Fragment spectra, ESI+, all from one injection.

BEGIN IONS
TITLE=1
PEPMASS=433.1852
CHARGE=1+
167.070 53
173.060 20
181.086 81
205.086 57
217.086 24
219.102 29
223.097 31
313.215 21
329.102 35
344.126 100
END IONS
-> [M+H]+ of C23H28O8; a weak lead is De-4'-O-methylyangambin, COc1cc(C2OCC3C(c4cc(OC)c(OC)c(OC)c4)OCC23)cc(OC)c1O or something close to it. Elutes at 194 s.
Candidates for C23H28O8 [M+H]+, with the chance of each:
  0.09 De-4'-O-methylyangambin, COc1cc(C2OCC3C(c4cc(OC)c(OC)c(OC)c4)OCC23)cc(OC)c1O
  0.05 COc1cc(C2OCC3C(c4cc(OC)c(OC)c(OC)c4)OCC23)cc(O)c1OC
  0.86 something else
Annotated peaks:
  344.126 = C19H20O6+•
  329.102 = C18H17O6+ (C5H12O2 lost)
  223.097 = C12H15O4+
  219.102 = C13H15O3+
  217.086 = C13H13O3+
  205.086 = C12H13O3+
  181.086 = C10H13O3+
  173.060 = C11H9O2+
  167.070 = C9H11O3+

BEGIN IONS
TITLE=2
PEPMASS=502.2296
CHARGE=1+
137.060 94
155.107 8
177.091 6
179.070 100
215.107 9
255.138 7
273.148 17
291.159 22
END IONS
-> Ion formula probably C23H36NO11+. Elutes at 143 s.
Annotated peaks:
  291.159 = C17H23O4+
  273.148 = C17H21O3+
  255.138 = C17H19O2+
  215.107 = C14H15O2+
  179.070 = C10H11O3+
  177.091 = C11H13O2+
  155.107 = C9H15O2+
  137.060 = C8H9O2+

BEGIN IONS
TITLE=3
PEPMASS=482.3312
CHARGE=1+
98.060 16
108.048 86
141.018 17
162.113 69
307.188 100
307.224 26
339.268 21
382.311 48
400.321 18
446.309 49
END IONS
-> Losses from the precursor: 2 H2O to 446.309. By mass alone: 162.113 C7H16NO3+, 98.060 C5H8NO+. Elutes at 256 s.

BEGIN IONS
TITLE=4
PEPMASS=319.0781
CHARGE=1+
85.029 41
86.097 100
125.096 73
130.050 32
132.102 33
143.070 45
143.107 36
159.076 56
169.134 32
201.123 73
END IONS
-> Tentative formulas, best first: C12H19N2O4S2+, score 0.36. By mass alone: 159.076 C6H11N2O3+, 143.070 C7H11O3+, 130.050 C5H8NO3+, 86.097 C5H12N+, 85.029 C4H5O2+. Often a marker: 86.097 (leucine or isoleucine immonium); isomers are possible. Elutes at 52 s.

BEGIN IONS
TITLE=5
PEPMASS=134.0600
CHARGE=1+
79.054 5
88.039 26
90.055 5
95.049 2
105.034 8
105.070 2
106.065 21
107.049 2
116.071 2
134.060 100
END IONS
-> Likely formula C8H7NO ([M+H]+, ion C8H8NO+). Elutes at 540 s.
Candidates, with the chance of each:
  0.21 2-Oxindole, O=C1Cc2ccccc2N1 as [M+H]+
  0.05 Mandelamide, NC(=O)C(O)c1ccccc1 as [M+H-H2O]+
  0.05 Isoindolin-1-one, OC1=NCc2ccccc21 as [M+H]+
  0.05 3-hydroxyindole, Oc1c[nH]c2ccccc12 as [M+H]+
  0.64 something else
Annotated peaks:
  134.060 = C8H8NO+ (precursor)
  107.049 = C7H7O+ (HCN lost)
  106.065 = C7H8N+ (CO lost)
  105.034 = C7H5O+ (CH3N lost)
  95.049 = C6H7O+ (C2HN lost)
  79.054 = C6H7+ (C2HNO lost)

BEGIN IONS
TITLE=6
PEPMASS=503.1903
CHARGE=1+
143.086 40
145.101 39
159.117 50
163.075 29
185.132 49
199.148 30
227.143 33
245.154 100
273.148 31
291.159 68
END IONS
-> Tentative formulas, best first: C26H31O10+, score 0.68. Under C26H31O10+: peaks explained: 291.159 C17H23O4+, 273.148 C17H21O3+, 245.154 C16H21O2+, 227.143 C16H19O+, 199.148 C15H19+, 185.132 C14H17+, 163.075 C10H11O2+, 159.117 C12H15+, 145.101 C11H13+, 143.086 C11H11+. Elutes at 182 s.

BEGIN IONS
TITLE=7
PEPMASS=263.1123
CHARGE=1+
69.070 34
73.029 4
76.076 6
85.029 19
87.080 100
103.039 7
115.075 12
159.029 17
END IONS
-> Tentative formulas, best first: C11H19O7+, score 0.82. Top candidate: [M+H]+ of C11H18O7. Under C11H19O7+: assigned ions: 159.029 C6H7O5+, 115.075 C6H11O2+, 103.039 C4H7O3+, 87.080 C5H11O+, 85.029 C4H5O2+, 73.029 C3H5O2+, 69.070 C5H9+. Losses from the precursor: C6H8O6 to 87.080. Elutes at 48 s.

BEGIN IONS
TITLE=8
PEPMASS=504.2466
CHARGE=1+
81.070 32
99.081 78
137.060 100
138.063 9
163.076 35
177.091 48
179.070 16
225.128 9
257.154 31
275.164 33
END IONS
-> By mass alone: 99.081 C6H11O+, 81.070 C6H9+. Elutes at 141 s.

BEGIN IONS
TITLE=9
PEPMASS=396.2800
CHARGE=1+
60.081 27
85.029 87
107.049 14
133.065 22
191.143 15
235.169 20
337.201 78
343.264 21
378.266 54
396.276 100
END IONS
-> By mass alone: 107.049 C7H7O+, 85.029 C4H5O2+, 60.081 C3H10N+. Often a marker: 85.029 (the acylcarnitine marker); isomers are possible. Elutes at 280 s.

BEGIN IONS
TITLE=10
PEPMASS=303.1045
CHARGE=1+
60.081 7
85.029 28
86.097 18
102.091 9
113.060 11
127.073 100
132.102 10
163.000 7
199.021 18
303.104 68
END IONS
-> Losses from the precursor: C6H8O6 to 127.073. By mass alone: 86.097 C5H12N+, 85.029 C4H5O2+, 60.081 C3H10N+. Often a marker: 86.097 (leucine or isoleucine immonium), 85.029 (the acylcarnitine marker); isomers are possible. Elutes at 48 s.

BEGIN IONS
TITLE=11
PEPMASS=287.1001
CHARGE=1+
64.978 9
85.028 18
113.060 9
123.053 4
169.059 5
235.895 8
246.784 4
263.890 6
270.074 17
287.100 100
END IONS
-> Ion formula probably C13H16N2NaO4+. Elutes at 385 s.
Annotated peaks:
  287.100 = C13H16N2NaO4+ (precursor)
  270.074 = C13H13NNaO4+ (NH3 lost)
  169.059 = C5H10N2NaO3+ (C8H6O lost)
  123.053 = C4H8N2NaO+ (C9H8O3 lost)
  113.060 = C6H9O2+ (C7H7N2NaO2 lost)
  85.028 = C4H5O2+

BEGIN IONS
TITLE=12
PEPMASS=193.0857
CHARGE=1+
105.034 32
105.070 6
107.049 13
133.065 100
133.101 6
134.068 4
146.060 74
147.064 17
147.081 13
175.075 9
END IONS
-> Likely formula C11H12O3 ([M+H]+, ion C11H13O3+). Elutes at 124 s.
Annotated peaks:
  175.075 = C11H11O2+ (H2O lost)
  147.081 = C10H11O+ (CH2O2 lost)
  133.065 = C9H9O+ (C2H4O2 lost)
  107.049 = C7H7O+ (C4H6O2 lost)
  105.070 = C8H9+ (C3H4O3 lost)
  105.034 = C7H5O+ (C4H8O2 lost)

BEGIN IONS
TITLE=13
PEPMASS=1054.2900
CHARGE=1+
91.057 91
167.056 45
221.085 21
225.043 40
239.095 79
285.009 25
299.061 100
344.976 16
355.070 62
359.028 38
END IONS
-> Likely siloxane background ion. Elutes at 385 s.

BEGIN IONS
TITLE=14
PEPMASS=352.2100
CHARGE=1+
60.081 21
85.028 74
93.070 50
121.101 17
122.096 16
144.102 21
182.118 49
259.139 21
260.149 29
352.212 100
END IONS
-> Probably CAR 10:1;O, C17H31NO5, as [M+Na]+. Another ion of the same compound would help confirm this. Elutes at 193 s.
Annotated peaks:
  352.212 = C17H31NNaO5+ (precursor)
  260.149 = C12H22NO5+ (C5H9Na lost)
  182.118 = C10H16NO2+ (C7H15NaO3 lost)
  144.102 = C7H14NO2+
  122.096 = C8H12N+
  121.101 = C9H13+
  93.070 = C7H9+
  85.028 = C4H5O2+
  60.081 = C3H10N+

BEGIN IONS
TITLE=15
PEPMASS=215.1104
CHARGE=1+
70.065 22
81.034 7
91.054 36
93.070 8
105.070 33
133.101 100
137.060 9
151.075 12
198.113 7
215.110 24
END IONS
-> By mass alone: 93.070 C7H9+, 81.034 C5H5O+. Elutes at 79 s.

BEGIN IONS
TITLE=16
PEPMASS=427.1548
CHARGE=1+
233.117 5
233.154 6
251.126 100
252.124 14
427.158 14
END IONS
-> Likely formula C18H28O10 ([M+Na]+, ion C18H28NaO10+). Elutes at 154 s.
Annotated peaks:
  427.158 = C18H28NaO10+ (precursor)
  251.126 = C12H20NaO4+ (C6H8O6 lost)
  233.154 = C15H21O2+ (C3H7NaO8 lost)
  233.117 = C14H17O3+ (C4H11NaO7 lost)

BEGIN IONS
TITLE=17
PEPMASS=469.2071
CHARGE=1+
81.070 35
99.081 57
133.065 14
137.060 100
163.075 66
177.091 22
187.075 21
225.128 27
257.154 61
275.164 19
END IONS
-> Ion formula probably C23H33O10+. Elutes at 137 s.
Annotated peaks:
  275.164 = C17H23O3+ (C6H10O7 lost)
  257.154 = C17H21O2+
  225.128 = C16H17O+
  187.075 = C12H11O2+
  177.091 = C11H13O2+
  163.075 = C10H11O2+
  137.060 = C8H9O2+
  133.065 = C9H9O+
  99.081 = C6H11O+
  81.070 = C6H9+

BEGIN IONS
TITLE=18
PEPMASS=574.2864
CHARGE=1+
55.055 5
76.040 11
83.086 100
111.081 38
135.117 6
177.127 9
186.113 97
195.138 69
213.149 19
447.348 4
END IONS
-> Ion formula probably C28H40N5O8+. Another ion of the same compound would help confirm this. Elutes at 130 s.
Annotated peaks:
  213.149 = C12H21O3+
  195.138 = C12H19O2+
  186.113 = C9H16NO3+
  177.127 = C12H17O+
  135.117 = C10H15+
  111.081 = C7H11O+
  83.086 = C6H11+
  76.040 = C2H6NO2+
  55.055 = C4H7+

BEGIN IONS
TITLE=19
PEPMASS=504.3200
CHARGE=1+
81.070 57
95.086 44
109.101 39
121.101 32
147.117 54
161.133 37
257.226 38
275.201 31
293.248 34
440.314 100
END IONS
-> By mass alone: 161.133 C12H17+, 147.117 C11H15+, 121.101 C9H13+, 109.101 C8H13+, 95.086 C7H11+, 81.070 C6H9+. Elutes at 255 s.

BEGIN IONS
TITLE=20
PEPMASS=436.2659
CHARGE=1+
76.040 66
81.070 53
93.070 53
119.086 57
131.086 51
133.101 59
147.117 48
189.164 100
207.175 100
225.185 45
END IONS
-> Tentative formulas, best first: C19H38N3O8+, score 0.08. By mass alone: 147.117 C11H15+, 133.101 C10H13+, 131.086 C10H11+, 119.086 C9H11+, 93.070 C7H9+, 81.070 C6H9+, 76.040 C2H6NO2+. Elutes at 229 s.

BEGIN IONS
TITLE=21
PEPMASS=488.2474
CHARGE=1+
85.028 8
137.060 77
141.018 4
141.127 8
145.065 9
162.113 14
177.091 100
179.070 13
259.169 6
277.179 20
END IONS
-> [M+NH4]+ of C23H34O10; a weak lead is CCCCCC(O)CC(=O)CCc1ccc(OC2OC(C(=O)O)C(O)C(O)C2O)c(OC)c1 or something close to it. Class: Fatty Acyls. Elutes at 208 s.
Candidates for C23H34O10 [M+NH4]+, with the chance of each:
  0.15 CCCCCC(O)CC(=O)CCc1ccc(OC2OC(C(=O)O)C(O)C(O)C2O)c(OC)c1
  0.85 something else
Annotated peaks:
  277.179 = C17H25O3+
  259.169 = C17H23O2+
  179.070 = C10H11O3+
  177.091 = C11H13O2+
  162.113 = C7H16NO3+
  145.065 = C10H9O+
  141.127 = C9H17O+
  141.018 = C6H5O4+
  137.060 = C8H9O2+
  85.028 = C4H5O2+

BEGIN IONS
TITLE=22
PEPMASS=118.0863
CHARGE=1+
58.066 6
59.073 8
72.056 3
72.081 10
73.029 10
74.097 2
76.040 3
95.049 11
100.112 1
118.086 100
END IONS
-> Ion formula C5H12NO2+; adduct and structure open. Elutes at 395 s.
Annotated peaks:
  118.086 = C5H12NO2+ (precursor)
  76.040 = C2H6NO2+ (C3H6 lost)
  74.097 = C4H12N+ (CO2 lost)
  73.029 = C3H5O2+ (C2H7N lost)
  72.081 = C4H10N+ (CH2O2 lost)
  58.066 = C3H8N+ (C2H4O2 lost)

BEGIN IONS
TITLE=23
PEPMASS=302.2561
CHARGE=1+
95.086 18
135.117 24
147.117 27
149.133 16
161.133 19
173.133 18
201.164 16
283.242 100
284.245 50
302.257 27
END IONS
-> Ion formula probably C21H33O+. What was isolated is the M+1 isotope of that ion. Elutes at 278 s.

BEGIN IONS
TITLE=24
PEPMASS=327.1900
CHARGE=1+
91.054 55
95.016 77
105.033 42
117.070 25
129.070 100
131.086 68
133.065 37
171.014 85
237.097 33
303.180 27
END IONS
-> By mass alone: 131.086 C10H11+, 129.070 C10H9+, 117.070 C9H9+, 91.054 C7H7+. Often a marker: 91.054 (benzyl or tropylium); isomers are possible. Elutes at 320 s.

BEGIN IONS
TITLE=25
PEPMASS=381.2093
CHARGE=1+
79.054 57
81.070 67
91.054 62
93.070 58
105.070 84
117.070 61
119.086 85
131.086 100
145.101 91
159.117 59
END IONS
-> Tentative formulas, best first: C21H33O4S+, score 0.86; C24H30ClN2+, score 0.13. Top candidate: [M+H]+ of C21H32O4S. Under C21H33O4S+: peaks explained: 159.117 C12H15+, 145.101 C11H13+, 131.086 C10H11+, 119.086 C9H11+, 117.070 C9H9+, 105.070 C8H9+, 93.070 C7H9+, 91.054 C7H7+, 81.070 C6H9+, 79.054 C6H7+. Elutes at 270 s.

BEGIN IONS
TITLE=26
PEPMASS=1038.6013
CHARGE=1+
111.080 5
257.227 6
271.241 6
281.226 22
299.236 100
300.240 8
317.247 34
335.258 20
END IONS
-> Likely formula C27H42O9 ([2M+NH4]+, ion C54H88NO18+). Another ion of the same compound would help confirm this. Elutes at 244 s.
Annotated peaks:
  335.258 = C21H35O3+
  317.247 = C21H33O2+
  299.236 = C21H31O+
  281.226 = C21H29+
  271.241 = C20H31+
  257.227 = C19H29+
  111.080 = C7H11O+

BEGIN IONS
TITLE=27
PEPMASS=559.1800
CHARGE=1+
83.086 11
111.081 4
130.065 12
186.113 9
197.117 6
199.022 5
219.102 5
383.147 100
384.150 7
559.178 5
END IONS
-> Losses from the precursor: C6H8O6 to 383.147. By mass alone: 130.065 C9H8N+, 83.086 C6H11+. Elutes at 125 s.

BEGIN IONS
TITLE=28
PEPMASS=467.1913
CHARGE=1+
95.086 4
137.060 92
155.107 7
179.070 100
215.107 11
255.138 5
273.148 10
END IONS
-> Ion formula probably C23H31O10+. Elutes at 143 s.
Annotated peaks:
  273.148 = C17H21O3+ (C6H10O7 lost)
  255.138 = C17H19O2+
  215.107 = C14H15O2+
  179.070 = C10H11O3+
  155.107 = C9H15O2+
  137.060 = C8H9O2+
  95.086 = C7H11+

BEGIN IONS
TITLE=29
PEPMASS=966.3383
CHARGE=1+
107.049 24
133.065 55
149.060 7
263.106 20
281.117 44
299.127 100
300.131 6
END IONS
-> Ion formula probably C48H56NO20+. Elutes at 181 s.
Annotated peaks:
  299.127 = C18H19O4+
  281.117 = C18H17O3+
  263.106 = C18H15O2+
  149.060 = C9H9O2+
  133.065 = C9H9O+
  107.049 = C7H7O+

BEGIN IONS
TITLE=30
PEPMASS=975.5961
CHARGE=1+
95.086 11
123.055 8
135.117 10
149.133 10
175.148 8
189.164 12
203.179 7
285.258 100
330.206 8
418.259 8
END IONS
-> By mass alone: 149.133 C11H17+, 135.117 C10H15+, 123.055 C6H7N2O+, 95.086 C7H11+. Elutes at 250 s.

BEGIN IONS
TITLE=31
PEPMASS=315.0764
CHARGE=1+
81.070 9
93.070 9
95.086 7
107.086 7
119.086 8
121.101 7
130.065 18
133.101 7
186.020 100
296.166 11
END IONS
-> Tentative formulas, best first: C11H15N4O5S+, score 0.10. By mass alone: 133.101 C10H13+, 130.065 C9H8N+, 119.086 C9H11+, 107.086 C8H11+, 95.086 C7H11+, 93.070 C7H9+, 81.070 C6H9+. Often a marker: 130.065 (indole methylene); isomers are possible. Elutes at 188 s.

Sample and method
Organism or sample type: Homo sapiens
Instrument: Q Exactive
Preparation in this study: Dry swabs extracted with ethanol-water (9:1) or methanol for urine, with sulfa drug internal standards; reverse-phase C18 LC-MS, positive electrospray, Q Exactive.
Material: urine
Clinical group: healthy
Method: C18 positive ESI, Q Exactive
Extract: methanol
Data set: Amerindians UrbanizationGradient
Keywords: feces, urine, skin, urban
